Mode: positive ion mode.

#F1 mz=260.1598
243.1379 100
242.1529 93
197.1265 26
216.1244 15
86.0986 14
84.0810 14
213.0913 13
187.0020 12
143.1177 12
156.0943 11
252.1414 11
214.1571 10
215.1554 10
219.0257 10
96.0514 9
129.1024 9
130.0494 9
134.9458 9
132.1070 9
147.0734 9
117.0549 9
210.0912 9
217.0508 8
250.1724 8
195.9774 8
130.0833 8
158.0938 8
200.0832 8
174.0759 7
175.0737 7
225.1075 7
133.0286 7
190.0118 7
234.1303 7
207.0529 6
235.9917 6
Ion formula C11H22N3O4+; adduct and structure open. A better scan would help confirm this. Observed at 1.1 min.

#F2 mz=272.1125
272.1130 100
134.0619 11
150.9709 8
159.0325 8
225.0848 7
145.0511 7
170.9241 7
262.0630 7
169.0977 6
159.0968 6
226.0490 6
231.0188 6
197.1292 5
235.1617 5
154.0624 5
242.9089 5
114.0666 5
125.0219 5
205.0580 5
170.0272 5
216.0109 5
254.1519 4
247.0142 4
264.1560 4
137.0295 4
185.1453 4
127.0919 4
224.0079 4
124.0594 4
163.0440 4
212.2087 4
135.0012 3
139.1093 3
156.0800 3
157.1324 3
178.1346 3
Ion formula probably C10H19NNaO6+. This ion alone may not settle the call. Observed at 1.4 min.

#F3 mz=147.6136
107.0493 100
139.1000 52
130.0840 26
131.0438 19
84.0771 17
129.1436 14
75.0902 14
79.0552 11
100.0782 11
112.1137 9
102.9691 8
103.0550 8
No confident formula. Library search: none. Observed at 1.0 min.

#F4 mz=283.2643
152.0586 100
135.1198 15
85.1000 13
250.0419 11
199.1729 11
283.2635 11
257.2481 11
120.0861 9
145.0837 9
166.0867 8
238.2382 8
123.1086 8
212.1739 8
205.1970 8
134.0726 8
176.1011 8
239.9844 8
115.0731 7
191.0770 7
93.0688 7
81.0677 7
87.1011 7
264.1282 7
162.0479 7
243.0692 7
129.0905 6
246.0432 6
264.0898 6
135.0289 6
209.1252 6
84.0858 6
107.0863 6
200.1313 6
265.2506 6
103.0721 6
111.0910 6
Ion formula probably C18H35O2+. Some main peaks are unassigned, so the spectrum may be mixed. Observed at 1.1 min.

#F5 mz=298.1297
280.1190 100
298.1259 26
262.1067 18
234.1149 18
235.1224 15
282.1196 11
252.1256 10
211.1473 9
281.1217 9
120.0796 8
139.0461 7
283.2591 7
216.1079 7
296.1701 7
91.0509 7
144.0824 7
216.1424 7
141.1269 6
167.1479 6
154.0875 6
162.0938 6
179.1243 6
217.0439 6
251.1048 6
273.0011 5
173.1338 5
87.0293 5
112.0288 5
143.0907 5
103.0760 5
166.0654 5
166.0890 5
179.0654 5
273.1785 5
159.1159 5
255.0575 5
Ion formula probably C14H20NO6+. Observed at 1.2 min.
Chance of each structure for C14H19NO6 [M+H]+: COc1ccc(C=NC2C(O)OC(CO)C(O)C2O)cc1: 0.20; none of these: 0.80
Fragment ions: 103.0760: C5H11O2+; 120.0796: C8H10N+; 141.1269: C9H17O+; 144.0824: C10H10N+; 154.0875: C8H12NO2+; 159.1159: C12H15+; 162.0938: C10H12NO+; 166.0654: C12H8N+; 173.1338: C13H17+; 234.1149: C13H16NO3+ (loss of CH2O2 + H2O); 252.1256: C13H18NO4+ (loss of CH2O2); 262.1067: C14H16NO4+ (loss of 2 H2O); 280.1190: C14H18NO5+ (loss of H2O)

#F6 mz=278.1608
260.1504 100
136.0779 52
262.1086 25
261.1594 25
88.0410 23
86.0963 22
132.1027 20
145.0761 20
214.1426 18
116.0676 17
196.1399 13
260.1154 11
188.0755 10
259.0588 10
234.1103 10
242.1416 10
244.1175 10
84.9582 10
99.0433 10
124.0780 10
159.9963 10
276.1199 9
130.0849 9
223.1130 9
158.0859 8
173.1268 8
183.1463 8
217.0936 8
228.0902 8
Ion formula probably C12H24NO6+. A better scan would help confirm this. Observed at 1.5 min.
Chance of each structure for C12H23NO6 [M+H]+: O=C(O)CCCCCN1CC(O)C(O)C(O)C1CO: 0.07; CC(C)(CNC(=O)C(O)C(C)(C)CO)C(O)C(=O)O: 0.05; none of these: 0.88
Fragment ions: 86.0963: C5H12N+; 88.0410: C3H6NO2+; 99.0433: C5H7O2+; 124.0780: C7H10NO+; 130.0849: C6H12NO2+; 132.1027: C6H14NO2+; 136.0779: C8H10NO+; 214.1426: C11H20NO3+ (loss of CH2O2 + H2O); 242.1416: C12H20NO4+ (loss of 2 H2O); 244.1175: C11H18NO5+ (loss of CH6O); 260.1504: C12H22NO5+ (loss of H2O)

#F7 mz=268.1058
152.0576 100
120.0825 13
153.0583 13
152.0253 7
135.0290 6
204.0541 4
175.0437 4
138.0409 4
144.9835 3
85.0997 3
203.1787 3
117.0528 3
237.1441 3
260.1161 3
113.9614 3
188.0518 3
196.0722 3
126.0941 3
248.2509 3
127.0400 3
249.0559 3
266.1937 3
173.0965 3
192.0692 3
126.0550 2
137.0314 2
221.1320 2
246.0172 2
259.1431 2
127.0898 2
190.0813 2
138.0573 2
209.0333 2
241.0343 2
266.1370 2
Tentatively 2'-Deoxyguanosine, N=c1nc(O)c2ncn(C3CC(O)C(CO)O3)c2[nH]1 (C10H13N5O4, [M+H]+). Likely class: Purine nucleosides. Observed at 1.3 min.
Chance of each structure for C10H13N5O4 [M+H]+: 2'-Deoxyguanosine, N=c1nc(O)c2ncn(C3CC(O)C(CO)O3)c2[nH]1: 0.55; Nc1nc(=O)c2ncn(C3OC(CO)CC3O)c2[nH]1: 0.04; none of these: 0.41
Fragment ions: 120.0825: C8H10N+; 135.0290: C5H3N4O+; 152.0576: C5H6N5O+

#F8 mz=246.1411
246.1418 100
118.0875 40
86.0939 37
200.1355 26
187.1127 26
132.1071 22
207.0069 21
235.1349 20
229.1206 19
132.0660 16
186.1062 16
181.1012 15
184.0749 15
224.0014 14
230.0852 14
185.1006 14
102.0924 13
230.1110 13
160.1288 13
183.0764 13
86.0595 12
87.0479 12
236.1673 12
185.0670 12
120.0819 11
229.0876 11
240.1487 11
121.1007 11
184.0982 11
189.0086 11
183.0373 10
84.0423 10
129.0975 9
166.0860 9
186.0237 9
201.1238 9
Mass differences fit CH2O2 to 200.1355. Low-mass fragments fit 118.0875 C5H12NO2+. No confident formula. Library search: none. Observed at 1.1 min.

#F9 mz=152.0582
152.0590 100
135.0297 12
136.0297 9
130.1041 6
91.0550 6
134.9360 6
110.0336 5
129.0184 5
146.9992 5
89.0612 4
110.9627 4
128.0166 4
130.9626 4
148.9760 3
Ion formula C5H6N5O+; adduct and structure open. A better scan would help confirm this. Observed at 1.3 min.

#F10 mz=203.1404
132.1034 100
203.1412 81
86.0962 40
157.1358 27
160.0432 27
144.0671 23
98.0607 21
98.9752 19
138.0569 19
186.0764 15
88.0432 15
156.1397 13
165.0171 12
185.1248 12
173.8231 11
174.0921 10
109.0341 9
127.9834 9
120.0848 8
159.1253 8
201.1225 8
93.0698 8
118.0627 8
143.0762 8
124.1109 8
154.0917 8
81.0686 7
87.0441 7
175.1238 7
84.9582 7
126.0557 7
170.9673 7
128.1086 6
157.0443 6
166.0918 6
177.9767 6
C9H19N2O3+; most likely C9H18N2O3 as [M+H]+. No structure assigned. Likely class: Carboxylic acids and derivatives. Observed at 1.5 min.
Chance of each structure for C9H18N2O3 [M+H]+: Ala-Leu, CC(C)CC(NC(=O)C(C)N)C(=O)O: 0.26; Ala-Ile, CCC(C)C(NC(=O)C(C)N)C(=O)O: 0.15; H-Beta-Ala-Leu-OH, CC(C)CC(NC(=O)CCN)C(=O)O: 0.03; none of these: 0.56
Fragment ions: 81.0686: C6H9+; 86.0962: C5H12N+; 87.0441: C4H7O2+; 93.0698: C7H9+; 98.0607: C5H8NO+; 124.1109: C8H14N+ (loss of CH5NO3); 126.0557: C6H8NO2+ (loss of C3H11NO); 128.1086: C7H14NO+ (loss of C2H5NO2); 132.1034: C6H14NO2+ (loss of C3H5NO); 144.0671: C6H10NO3+ (loss of C3H9N); 157.1358: C8H17N2O+ (loss of CH2O2); 203.1412: precursor

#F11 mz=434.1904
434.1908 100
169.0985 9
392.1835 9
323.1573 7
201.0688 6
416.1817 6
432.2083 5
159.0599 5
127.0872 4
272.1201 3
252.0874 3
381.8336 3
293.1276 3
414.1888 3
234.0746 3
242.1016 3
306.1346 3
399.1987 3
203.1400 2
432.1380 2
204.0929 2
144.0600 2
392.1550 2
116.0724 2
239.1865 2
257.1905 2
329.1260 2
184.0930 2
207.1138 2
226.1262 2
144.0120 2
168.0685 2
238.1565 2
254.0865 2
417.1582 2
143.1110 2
Mass differences fit H2O to 416.1817, C2H2O to 392.1835. Low-mass fragments fit 116.0724 C5H10NO2+. No confident formula. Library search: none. Observed at 1.5 min.

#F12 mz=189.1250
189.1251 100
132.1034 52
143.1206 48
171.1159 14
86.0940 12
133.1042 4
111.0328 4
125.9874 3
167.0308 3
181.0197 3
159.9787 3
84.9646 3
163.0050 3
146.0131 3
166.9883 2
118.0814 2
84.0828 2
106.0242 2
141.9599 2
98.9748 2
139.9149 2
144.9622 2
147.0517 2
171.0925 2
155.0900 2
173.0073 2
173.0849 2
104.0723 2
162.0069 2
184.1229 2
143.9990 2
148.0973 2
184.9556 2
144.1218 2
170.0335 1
Ion formula C8H17N2O3+; adduct and structure open. A better scan would help confirm this. Observed at 1.3 min.

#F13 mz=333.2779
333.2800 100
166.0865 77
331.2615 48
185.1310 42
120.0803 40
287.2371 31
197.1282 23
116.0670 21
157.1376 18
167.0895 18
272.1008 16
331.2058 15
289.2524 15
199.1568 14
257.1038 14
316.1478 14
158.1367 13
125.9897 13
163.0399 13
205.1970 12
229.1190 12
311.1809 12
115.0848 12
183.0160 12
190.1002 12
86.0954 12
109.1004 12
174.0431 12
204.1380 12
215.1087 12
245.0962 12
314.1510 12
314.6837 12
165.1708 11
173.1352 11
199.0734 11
Mass differences fit C2H6O to 287.2371. Low-mass fragments fit 86.0954 C5H12N+. Possible markers: 86.0954 (leucine or isoleucine immonium). No confident formula. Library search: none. Observed at 1.1 min.

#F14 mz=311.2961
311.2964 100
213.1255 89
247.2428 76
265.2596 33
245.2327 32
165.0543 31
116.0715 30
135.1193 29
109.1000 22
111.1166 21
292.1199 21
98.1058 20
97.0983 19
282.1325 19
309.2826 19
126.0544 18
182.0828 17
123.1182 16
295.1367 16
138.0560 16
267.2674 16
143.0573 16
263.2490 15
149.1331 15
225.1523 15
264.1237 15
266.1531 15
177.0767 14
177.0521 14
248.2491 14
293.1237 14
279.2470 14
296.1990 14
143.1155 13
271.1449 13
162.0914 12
Low-mass fragments fit 123.1182 C9H15+, 111.1166 C8H15+. No confident formula. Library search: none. Observed at 1.6 min.

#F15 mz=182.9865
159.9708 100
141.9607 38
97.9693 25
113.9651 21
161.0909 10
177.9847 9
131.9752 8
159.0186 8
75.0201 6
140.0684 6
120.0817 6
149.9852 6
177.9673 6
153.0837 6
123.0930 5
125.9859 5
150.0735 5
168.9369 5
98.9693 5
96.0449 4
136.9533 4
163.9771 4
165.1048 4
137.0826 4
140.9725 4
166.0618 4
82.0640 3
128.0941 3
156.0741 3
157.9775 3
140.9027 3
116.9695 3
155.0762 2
Reads as inorganic or metal-containing ion. Observed at 1.5 min.

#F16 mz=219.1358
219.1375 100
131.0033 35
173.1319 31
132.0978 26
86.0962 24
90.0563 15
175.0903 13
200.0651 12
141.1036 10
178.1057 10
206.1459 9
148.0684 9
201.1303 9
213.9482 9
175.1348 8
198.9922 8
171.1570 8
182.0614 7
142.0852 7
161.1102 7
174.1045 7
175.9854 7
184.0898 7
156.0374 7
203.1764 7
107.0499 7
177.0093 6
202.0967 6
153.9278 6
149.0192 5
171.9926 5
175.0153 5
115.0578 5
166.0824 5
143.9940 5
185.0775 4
Ion formula C9H19N2O4+; adduct and structure open. A better scan would help confirm this. Observed at 1.3 min.

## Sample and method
Organism: Mus musculus
MS platform: maXis
Strain: C57Bl/6
Genotype: Cd8a knockout
Time: 11 months
Health: CD8KO
Extract: ethanol-water (9:1)
Antibiotics: none
Method: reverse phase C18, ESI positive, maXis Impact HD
Material: feces
Treatment: normal chow diet
Study: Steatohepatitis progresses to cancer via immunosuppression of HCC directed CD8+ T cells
